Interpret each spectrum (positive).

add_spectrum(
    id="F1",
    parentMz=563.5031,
    msms=[(71.0856, 2, "C5H11+"), (81.0698, 3, "C6H9+"), (83.0856, 2, "C6H11+"), (85.1013, 2, "C6H13+"), (95.0856, 4, "C7H11+"), (97.1012, 2, "C7H13+"), (109.1013, 2, "C8H13+"), (121.1012, 2, "C9H13+"), (135.1170, 1, "C10H15+"), (137.1327, 1, "C10H17+"), (239.2376, 2, "C16H31O+"), (251.2371, 2, "C17H31O+"), (313.2744, 2, "C19H37O3+"), (563.5034, 100, "C36H67O4+ (precursor)")]
)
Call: Ion formula probably C36H67O4+. Retention 8.3 min. Energy setting: 23.

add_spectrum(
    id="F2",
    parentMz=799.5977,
    msms=[(86.0964, 6, "C5H12N+"), (146.9818, 11), (184.0733, 54, "C5H15NO4P+"), (185.0770, 4), (186.0775, 2), (207.9982, 2), (594.5500, 7), (616.5312, 39, "C39H70NO4+"), (617.5369, 1), (740.5240, 66, "C41H75NO8P+ (loss of C3H9N)"), (741.5281, 2), (799.5970, 100, "C44H84N2O8P+ (precursor)")]
)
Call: Ion formula probably C44H84N2O8P+. Another ion of the same compound would help confirm this. (p = 0.71). Retention 7.4 min. Energy setting: 23.

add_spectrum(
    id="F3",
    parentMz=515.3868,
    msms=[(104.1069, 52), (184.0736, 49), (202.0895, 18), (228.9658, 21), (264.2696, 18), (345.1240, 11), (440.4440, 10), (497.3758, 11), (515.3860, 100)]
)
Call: Losses from the precursor: H2O to 497.3758. Retention 7.0 min. Energy setting: 23.

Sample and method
Organism: Homo sapiens
Acquired on: Thermo Orbitrap Exploris 240
Strain: HFF-hTERT fibroblasts
Time: 72 hours post infection
Treatment: HCMV infection (TB40/E-GFP)
Material: cultured fibroblast cells
Sample: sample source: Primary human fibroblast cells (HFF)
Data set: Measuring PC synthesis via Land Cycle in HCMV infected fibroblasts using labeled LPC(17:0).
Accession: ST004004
